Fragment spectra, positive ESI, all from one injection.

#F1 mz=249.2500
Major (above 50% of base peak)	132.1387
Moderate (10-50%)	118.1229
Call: Formula: undetermined. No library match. tR 29.1 min.

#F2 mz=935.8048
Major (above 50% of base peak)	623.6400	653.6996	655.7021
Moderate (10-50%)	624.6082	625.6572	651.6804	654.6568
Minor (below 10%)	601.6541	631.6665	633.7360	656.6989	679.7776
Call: Ion formula C59H108NaO6+; adduct and structure open. A better scan would help confirm this. tR 28.9 min.

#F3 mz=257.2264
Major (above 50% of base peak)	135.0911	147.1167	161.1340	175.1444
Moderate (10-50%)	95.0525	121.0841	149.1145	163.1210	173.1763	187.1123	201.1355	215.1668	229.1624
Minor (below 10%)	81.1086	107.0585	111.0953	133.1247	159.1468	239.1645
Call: Ion formula C19H29+; adduct and structure open. A better scan would help confirm this. Some main peaks are unassigned, so the spectrum may be mixed. tR 29.3 min.

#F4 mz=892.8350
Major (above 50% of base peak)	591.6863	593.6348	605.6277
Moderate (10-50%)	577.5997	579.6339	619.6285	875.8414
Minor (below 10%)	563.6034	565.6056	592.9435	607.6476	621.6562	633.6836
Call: Tentative composition C56H110NO6+. A better scan would help confirm this. tR 29.1 min.

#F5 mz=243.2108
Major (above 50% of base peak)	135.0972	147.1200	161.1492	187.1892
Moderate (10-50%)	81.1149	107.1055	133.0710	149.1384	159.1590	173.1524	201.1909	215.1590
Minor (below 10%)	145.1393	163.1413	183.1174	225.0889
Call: Ion formula C18H27+; adduct and structure open. A better scan would help confirm this. Some main peaks are unassigned, so the spectrum may be mixed. tR 29.3 min.

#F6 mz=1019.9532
Major (above 50% of base peak)	1019.9535 [precursor]
Moderate (10-50%)	95.0855 [C7H11+]	135.1172 [C10H15+]	147.1173 [C11H15+]	161.1328 [C12H17+]	369.3526 [C27H45+]	737.6982 [C54H89+]
Minor (below 10%)	107.0857 [C8H11+]	109.1013 [C8H13+]	121.1014 [C9H13+]	123.1170 [C9H15+]	133.1015 [C10H13+]	149.1329 [C11H17+]	163.1484 [C12H19+]	175.1482 [C13H19+]	189.1644 [C14H21+]	233.2268 [C17H29+]	243.2119 [C18H27+]	247.2431 [C18H31+]	259.2428 [C19H31+]	287.2741 [C21H35+]	301.2901 [C22H37+]	367.3354 [C27H43+]	649.5941 [C45H77O2+]	689.6243 [C48H81O2+]	697.6670 [C51H85+]	743.6714 [C52H87O2+]	757.6897 [C53H89O2+]
Call: C72H123O2+; most likely C72H122O2 as [M+H]+. No structure assigned. A better scan would help confirm this. (p = 0.71). tR 29.3 min.
Ranked candidates for C72H122O2 [M+H]+: CC(C)CCCC(C)C1CCC2C3CC=C4CC(CCCCCCCCC=CCCCCCCCC(=O)OC5CCC6(C)C(=CCC7C6CCC6(C)C(C(C)CCCC(C)C)CCC76)C5)CCC4(C)C3CCC12C: 25%; something else: 75%

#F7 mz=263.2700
Major (above 50% of base peak)	132.1387 [C7H18NO+]
Minor (below 10%)	104.9924
Call: Tentative composition C14H35N2O2+. (p = 0.74). tR 29.1 min.

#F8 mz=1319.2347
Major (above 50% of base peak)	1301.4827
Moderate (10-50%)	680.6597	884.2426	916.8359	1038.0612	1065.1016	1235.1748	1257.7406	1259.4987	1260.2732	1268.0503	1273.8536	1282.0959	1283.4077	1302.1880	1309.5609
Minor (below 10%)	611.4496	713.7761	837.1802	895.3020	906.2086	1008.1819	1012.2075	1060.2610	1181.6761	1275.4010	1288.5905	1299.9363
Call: Ion formula C90H160NO4+; adduct and structure open. This ion alone may not settle the call. tR 29.3 min.

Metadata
Sample origin: Homo sapiens
Instrument: LTQ Velos ETD
Material: blood plasma
Method: LC-MS/MS lipidomics, positive mode
Project: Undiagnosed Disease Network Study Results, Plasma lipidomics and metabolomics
